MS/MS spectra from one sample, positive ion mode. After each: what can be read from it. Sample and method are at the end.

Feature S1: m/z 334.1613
m=60.0452 i=25 <C2H6NO+> / m=84.0452 i=6 <C4H6NO+> / m=85.0290 i=8 <C4H5O2+> / m=86.0970 i=100 <C5H12N+> / m=87.0559 i=11 <C3H7N2O+> / m=87.1004 i=9 / m=88.0221 i=11 / m=88.0400 i=5 <C3H6NO2+> / m=91.8873 i=8 / m=95.9420 i=6 / m=115.0506 i=31 <C4H7N2O2+> / m=123.8862 i=5 / m=130.0497 i=12 <C5H8NO3+> / m=131.0817 i=10 <C5H11N2O2+> / m=132.1020 i=60 <C6H14NO2+> / m=137.0597 i=19 <C8H9O2+> / m=153.9203 i=6 / m=157.0609 i=75 <C6H9N2O3+> / m=175.0713 i=55 <C6H11N2O4+> / m=186.1683 i=8 / m=201.1058 i=39 / m=201.1228 i=9 / m=203.0662 i=60 <C7H11N2O5+> / m=212.0915 i=6 <C10H14NO4+> / m=229.1006 i=8 / m=247.1292 i=18 <C10H19N2O5+ loss of C3H5NO2> / m=294.1928 i=7.
Annotation: Tentatively Ser-Asp-Leu, CC(C)CC(NC(=O)C(CC(=O)O)NC(=O)C(N)CO)C(=O)O or a related isomer (C13H23N3O7, [M+H]+). Class: Polypeptides. Estimated probability 0.51. tR 0.8 min.
Chance of each structure for C13H23N3O7 [M+H]+: Ser-Asp-Leu, CC(C)CC(NC(=O)C(CC(=O)O)NC(=O)C(N)CO)C(=O)O (0.23); Ser-Asp-Ile, CCC(C)C(NC(=O)C(CC(=O)O)NC(=O)C(N)CO)C(=O)O (0.08); not listed (0.69)

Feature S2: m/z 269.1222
m=54.9837 i=2 / m=59.9763 i=3 / m=70.0659 i=4 / m=70.9794 i=4 / m=74.0167 i=4 / m=78.9860 i=3 / m=83.0223 i=5 / m=84.0814 i=18 <C5H10N+> / m=84.8843 i=3 / m=91.8877 i=6 / m=135.0087 i=4 / m=137.0461 i=11 <C5H5N4O+> / m=157.9901 i=9 / m=166.0839 i=20 <C7H13NNaO2+> / m=173.1286 i=5 <C8H17N2O2+ loss of CHN2NaO2> / m=178.0873 i=4 / m=188.1395 i=3 / m=203.9958 i=4 / m=209.0897 i=100 <C8H14N2NaO3+ loss of CH4N2O> / m=210.0934 i=10 / m=217.9746 i=7 / m=269.1221 i=87 <C9H18N4NaO4+ precursor>.
Annotation: Best ion formula, uncertain: C9H18N4NaO4+. Estimated probability 0.65. tR 0.9 min.
Chance of each structure for C9H18N4O4 [M+Na]+: CCOC(=O)C(N)CCCNC(=O)N(C)N=O (in silico) (0.12); not listed (0.88)

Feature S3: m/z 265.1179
m=52.0228 i=4 / m=53.8994 i=4 / m=55.0551 i=7 <C4H7+> / m=58.9567 i=5 / m=70.0659 i=5 <C4H8N+> / m=72.0815 i=100 <C4H10N+> / m=78.9893 i=5 / m=82.0380 i=4 / m=84.0815 i=6 <C5H10N+> / m=95.0828 i=5 / m=101.9665 i=5 / m=112.1398 i=5 / m=115.9837 i=5 / m=118.0876 i=5 <C5H12NO2+> / m=120.0814 i=6 <C8H10N+> / m=130.0501 i=22 <C5H8NO3+ (piece *C(CCC(N)=O)C(=O)O)> / m=140.1072 i=12 <C8H14NO+> / m=158.1179 i=6 / m=166.0863 i=14 <C9H12NO2+ loss of C4H5NO2> / m=205.0838 i=6 / m=265.1161 i=11 <C13H17N2O4+ precursor>.
Annotation: Likely Phenylacetylglutamine, NC(=O)CCC(NC(=O)Cc1ccccc1)C(=O)O (C13H16N2O4, [M+H]+). Class: Carboxylic acids and derivatives. This scan alone may not settle the call. Estimated probability 0.84. tR 2.1 min.
Chance of each structure for C13H16N2O4 [M+H]+: Phenylacetylglutamine, NC(=O)CCC(NC(=O)Cc1ccccc1)C(=O)O (0.84); not listed (0.16)

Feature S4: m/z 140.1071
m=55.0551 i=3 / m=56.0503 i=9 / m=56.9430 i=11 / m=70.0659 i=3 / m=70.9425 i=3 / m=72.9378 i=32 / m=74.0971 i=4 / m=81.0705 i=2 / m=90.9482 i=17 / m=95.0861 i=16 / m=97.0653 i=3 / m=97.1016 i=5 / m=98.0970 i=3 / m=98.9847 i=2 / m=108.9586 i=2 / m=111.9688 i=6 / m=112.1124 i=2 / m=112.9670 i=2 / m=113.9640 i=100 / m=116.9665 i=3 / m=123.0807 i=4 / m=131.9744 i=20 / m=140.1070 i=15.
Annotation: Composition C8H14NO+; not identified further. This ion alone may not settle the call. Much of the strong signal is not assigned to this ion. tR 2.1 min.

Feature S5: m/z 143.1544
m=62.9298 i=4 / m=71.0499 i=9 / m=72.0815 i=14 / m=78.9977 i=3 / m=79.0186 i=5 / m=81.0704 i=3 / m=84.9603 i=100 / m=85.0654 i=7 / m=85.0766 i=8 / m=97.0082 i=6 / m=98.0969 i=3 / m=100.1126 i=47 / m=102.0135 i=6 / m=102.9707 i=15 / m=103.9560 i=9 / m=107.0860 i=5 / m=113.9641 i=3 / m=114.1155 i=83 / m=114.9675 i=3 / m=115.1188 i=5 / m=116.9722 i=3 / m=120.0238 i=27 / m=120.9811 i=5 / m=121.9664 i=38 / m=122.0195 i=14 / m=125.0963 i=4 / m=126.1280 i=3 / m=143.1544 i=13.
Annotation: Likely formula C8H18N2 ([M+H]+, ion C8H19N2+). Much of the strong signal is not assigned to this ion. tR 2.1 min.

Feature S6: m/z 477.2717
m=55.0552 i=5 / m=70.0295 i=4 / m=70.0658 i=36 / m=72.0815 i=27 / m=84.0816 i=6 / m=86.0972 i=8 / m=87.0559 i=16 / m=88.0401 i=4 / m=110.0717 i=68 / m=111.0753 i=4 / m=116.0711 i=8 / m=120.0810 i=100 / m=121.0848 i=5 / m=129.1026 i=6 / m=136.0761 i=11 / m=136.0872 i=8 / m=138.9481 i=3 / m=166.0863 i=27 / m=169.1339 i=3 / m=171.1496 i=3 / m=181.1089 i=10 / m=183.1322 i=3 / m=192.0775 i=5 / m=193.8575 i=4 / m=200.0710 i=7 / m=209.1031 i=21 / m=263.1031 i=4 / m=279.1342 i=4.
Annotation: Low-mass fragments fit 136.0872 C7H10N3+, 136.0761 C8H10NO+, 129.1026 C6H13N2O+, 120.0810 C8H10N+, 116.0711 C5H10NO2+, 110.0717 C5H8N3+, 87.0559 C3H7N2O+, 86.0972 C5H12N+, 72.0815 C4H10N+. Possible markers: 120.0810 (phenylalanine immonium), 110.0717 (histidine immonium). No confident formula. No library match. tR 2.4 min.

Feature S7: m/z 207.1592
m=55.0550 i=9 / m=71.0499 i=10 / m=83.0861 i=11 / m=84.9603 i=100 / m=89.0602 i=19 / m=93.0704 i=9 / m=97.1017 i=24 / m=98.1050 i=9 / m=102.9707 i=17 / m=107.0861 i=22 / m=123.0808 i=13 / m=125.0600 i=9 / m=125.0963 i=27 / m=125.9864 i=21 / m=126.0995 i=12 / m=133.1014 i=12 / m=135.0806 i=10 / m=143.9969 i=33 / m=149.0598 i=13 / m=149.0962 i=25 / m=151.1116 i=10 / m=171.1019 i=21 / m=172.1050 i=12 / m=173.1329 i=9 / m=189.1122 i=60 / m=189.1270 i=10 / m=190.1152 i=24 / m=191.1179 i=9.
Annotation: Best ion formula, uncertain: C10H23O4+. The call may need more than this one scan. Much of the strong signal is not assigned to this ion. tR 3.1 min.

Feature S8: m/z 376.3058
m=57.0707 i=6 <C4H9+> / m=81.0705 i=6 <C6H9+> / m=83.0862 i=15 <C6H11+> / m=85.0654 i=6 <C5H9O+> / m=89.0603 i=18 / m=90.9772 i=10 / m=91.8881 i=8 / m=93.0705 i=10 <C7H9+> / m=95.0860 i=20 <C7H11+> / m=97.0653 i=9 <C6H9O+> / m=107.0859 i=14 <C8H11+> / m=109.1014 i=7 <C8H13+> / m=121.1015 i=28 <C9H13+> / m=125.0964 i=9 <C8H13O+> / m=133.0859 i=10 / m=135.1170 i=100 <C10H15+> / m=136.1203 i=11 / m=139.0540 i=6 / m=149.1327 i=12 <C11H17+> / m=151.0965 i=31 <C6H15O4+> / m=153.1273 i=12 <C10H17O+> / m=160.9918 i=7 / m=163.0758 i=11 <C10H11O2+> / m=191.1795 i=22 <C14H23+> / m=192.1831 i=6 / m=207.9820 i=6 / m=253.2155 i=6 / m=348.0344 i=6.
Annotation: Likely formula C20H38O5 ([M+NH4]+, ion C20H42NO5+). Estimated probability 0.86. tR 4.8 min.

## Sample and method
Species: Homo sapiens
Acquired on: Q Exactive
Study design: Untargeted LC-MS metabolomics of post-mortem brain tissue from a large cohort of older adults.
Material: brain tissue
Dataset: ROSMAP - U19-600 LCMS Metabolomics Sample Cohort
